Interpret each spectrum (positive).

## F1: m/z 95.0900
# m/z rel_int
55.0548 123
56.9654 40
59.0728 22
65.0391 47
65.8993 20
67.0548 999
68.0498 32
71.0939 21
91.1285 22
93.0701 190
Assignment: No confident formula. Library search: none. Elutes at 4.2 min.

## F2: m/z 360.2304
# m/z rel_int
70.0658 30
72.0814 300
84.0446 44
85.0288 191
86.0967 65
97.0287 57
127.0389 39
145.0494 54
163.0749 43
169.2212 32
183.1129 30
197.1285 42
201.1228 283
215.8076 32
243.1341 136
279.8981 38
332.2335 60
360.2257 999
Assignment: Small ions: 86.0967 C5H12N+, 85.0288 C4H5O2+, 72.0814 C4H10N+. Often a marker: 86.0967 (leucine or isoleucine immonium); isomers are possible. No confident formula. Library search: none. Elutes at 4.2 min.

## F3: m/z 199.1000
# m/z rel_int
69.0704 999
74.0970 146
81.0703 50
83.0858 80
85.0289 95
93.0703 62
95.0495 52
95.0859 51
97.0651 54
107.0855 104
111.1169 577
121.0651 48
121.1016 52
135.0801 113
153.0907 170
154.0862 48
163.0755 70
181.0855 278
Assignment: Small ions: 111.1169 C8H15+, 107.0855 C8H11+, 69.0704 C5H9+. No confident formula. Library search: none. Elutes at 4.2 min.

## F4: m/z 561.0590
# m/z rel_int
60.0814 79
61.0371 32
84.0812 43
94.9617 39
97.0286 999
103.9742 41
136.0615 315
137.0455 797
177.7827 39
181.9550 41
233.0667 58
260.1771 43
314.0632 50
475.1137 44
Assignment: Likely formula C15H22N4O15P2 ([M+H]+, ion C15H23N4O15P2+). Likely class: Purine nucleotides. Estimated probability 0.76. Elutes at 4.2 min.
Candidates for C15H22N4O15P2 [M+H]+, with the chance of each: O=c1[nH]cnc2c1ncn2C1OC(COP(=O)(O)OP(=O)(O)OCC2OC(O)C(O)C2O)C(O)C1O (0.21); O=CC(O)C(O)C(O)COP(=O)(O)OP(=O)(O)OCC1OC(n2cnc3c(=O)[nH]cnc32)C(O)C1O (in silico) (0.05); O=CC(OP(=O)(OCC1OC(n2cnc3c(=O)[nH]cnc32)C(O)C1O)OP(=O)(O)O)C(O)C(O)CO (0.04); other (0.70)

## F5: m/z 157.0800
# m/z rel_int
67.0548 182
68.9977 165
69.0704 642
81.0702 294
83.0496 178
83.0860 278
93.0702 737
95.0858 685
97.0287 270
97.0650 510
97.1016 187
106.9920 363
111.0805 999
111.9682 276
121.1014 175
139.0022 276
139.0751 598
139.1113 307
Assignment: Small ions: 95.0858 C7H11+, 93.0702 C7H9+, 69.0704 C5H9+. No confident formula. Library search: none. Elutes at 4.2 min.

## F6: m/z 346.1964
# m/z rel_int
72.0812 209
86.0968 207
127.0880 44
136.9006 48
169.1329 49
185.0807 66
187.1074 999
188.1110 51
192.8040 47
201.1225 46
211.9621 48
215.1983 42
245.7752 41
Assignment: [M+H]+ of C15H27N3O6; a weak lead is Asp-Val-Leu, CC(C)CC(NC(=O)C(NC(=O)C(N)CC(=O)O)C(C)C)C(=O)O or something close to it. Likely class: Polypeptides. Estimated probability 0.50. Elutes at 4.2 min.
Candidates for C15H27N3O6 [M+H]+, with the chance of each: Asp-Val-Leu, CC(C)CC(NC(=O)C(NC(=O)C(N)CC(=O)O)C(C)C)C(=O)O (0.29); Asp-Val-Ile, CCC(C)C(NC(=O)C(NC(=O)C(N)CC(=O)O)C(C)C)C(=O)O (0.12); other (0.59)

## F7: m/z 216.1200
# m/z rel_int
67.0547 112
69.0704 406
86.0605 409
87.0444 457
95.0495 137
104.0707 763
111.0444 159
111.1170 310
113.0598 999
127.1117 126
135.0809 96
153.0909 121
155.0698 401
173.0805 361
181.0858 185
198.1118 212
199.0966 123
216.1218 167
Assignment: Small ions: 104.0707 C4H10NO2+. Tentative formulas, best first: C8H19NNaO4+ 0.14. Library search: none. Elutes at 4.2 min.

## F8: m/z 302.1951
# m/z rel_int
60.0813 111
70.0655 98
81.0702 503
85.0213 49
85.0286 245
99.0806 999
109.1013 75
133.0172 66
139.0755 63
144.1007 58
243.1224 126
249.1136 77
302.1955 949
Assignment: Neutral losses: C3H9N to 243.1224. Likely formula C15H27NO5 ([M+H]+, ion C15H28NO5+). Estimated probability 0.72. Elutes at 4.5 min.

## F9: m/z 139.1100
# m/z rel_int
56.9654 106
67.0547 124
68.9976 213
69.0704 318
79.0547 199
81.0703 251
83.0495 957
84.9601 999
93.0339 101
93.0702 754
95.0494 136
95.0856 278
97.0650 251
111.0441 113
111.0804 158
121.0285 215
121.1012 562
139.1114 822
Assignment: Small ions: 121.1012 C9H13+, 93.0702 C7H9+, 69.0704 C5H9+. No confident formula. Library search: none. Elutes at 4.5 min.

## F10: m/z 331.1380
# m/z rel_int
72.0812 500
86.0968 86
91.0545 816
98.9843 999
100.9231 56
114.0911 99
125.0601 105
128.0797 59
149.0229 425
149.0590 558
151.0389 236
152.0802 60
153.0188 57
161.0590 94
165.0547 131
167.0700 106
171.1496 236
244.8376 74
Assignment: Small ions: 125.0601 C7H9O2+, 91.0545 C7H7+, 72.0812 C4H10N+. Often a marker: 91.0545 (benzyl or tropylium); isomers are possible. No confident formula. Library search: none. Elutes at 4.6 min.

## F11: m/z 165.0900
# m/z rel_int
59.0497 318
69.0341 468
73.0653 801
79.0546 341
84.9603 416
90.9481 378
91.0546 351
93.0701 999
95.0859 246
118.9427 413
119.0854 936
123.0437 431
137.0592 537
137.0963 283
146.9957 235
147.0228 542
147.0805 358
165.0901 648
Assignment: Neutral losses: H2O to 147.0805, C2H4 to 137.0592, C3H6 to 123.0437, CH2O2 to 119.0854. Small ions: 119.0854 C9H11+, 93.0701 C7H9+, 73.0653 C4H9O+. Tentative formulas, best first: C10H13O2+ 0.82. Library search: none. Elutes at 4.9 min.

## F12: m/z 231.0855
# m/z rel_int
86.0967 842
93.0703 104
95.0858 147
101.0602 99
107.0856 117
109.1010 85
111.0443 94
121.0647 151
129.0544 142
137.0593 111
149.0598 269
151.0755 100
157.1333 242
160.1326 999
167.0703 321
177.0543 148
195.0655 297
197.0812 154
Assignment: Neutral losses: 2 H2O to 195.0655, 3 H2O to 177.0543, CH2O2 + H2O to 167.0703. Small ions: 107.0856 C8H11+, 95.0858 C7H11+, 93.0703 C7H9+. No confident formula. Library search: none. Elutes at 5.1 min.

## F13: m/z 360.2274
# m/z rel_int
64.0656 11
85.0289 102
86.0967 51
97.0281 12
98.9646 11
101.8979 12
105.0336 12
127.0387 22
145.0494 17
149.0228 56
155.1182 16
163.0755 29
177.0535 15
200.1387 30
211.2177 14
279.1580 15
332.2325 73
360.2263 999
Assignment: Neutral losses: CO to 332.2325. Small ions: 155.1182 C8H15N2O+, 86.0967 C5H12N+, 85.0289 C4H5O2+. Often a marker: 86.0967 (leucine or isoleucine immonium); isomers are possible. Tentative formulas, best first: C20H30N3O3+ 0.71. If right, neutral C20H29N3O3, [M+H]+. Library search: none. Elutes at 5.2 min.

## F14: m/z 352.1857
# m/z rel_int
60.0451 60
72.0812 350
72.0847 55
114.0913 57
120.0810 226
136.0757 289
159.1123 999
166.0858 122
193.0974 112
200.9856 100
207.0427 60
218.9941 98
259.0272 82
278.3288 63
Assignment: [M+H]+ of C17H25N3O5; a weak lead is Ser-Val-Phe, CC(C)C(NC(=O)C(N)CO)C(=O)NC(Cc1ccccc1)C(=O)O or something close to it. Estimated probability 0.53. Elutes at 5.2 min.
Candidates for C17H25N3O5 [M+H]+, with the chance of each: Ser-Val-Phe, CC(C)C(NC(=O)C(N)CO)C(=O)NC(Cc1ccccc1)C(=O)O (0.53); other (0.47)

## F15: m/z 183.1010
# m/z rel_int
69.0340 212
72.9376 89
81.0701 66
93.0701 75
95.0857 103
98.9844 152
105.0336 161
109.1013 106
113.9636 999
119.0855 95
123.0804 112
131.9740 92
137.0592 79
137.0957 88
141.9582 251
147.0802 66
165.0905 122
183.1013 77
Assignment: Neutral losses: H2O to 165.0905, C2H4O2 to 123.0804, C2H2O3 to 109.1013. Likely formula C10H14O3 ([M+H]+, ion C10H15O3+). Much of the strong signal is not assigned to this ion. Elutes at 5.3 min.

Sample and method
Organisms in the study include: Bacteria, Fungi
Acquired on: Q Exactive Plus
Study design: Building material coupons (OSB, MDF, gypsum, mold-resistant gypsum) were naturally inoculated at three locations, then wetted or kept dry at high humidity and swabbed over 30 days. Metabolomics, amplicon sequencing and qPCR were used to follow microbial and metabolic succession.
Material: building material coupon swab
Setting: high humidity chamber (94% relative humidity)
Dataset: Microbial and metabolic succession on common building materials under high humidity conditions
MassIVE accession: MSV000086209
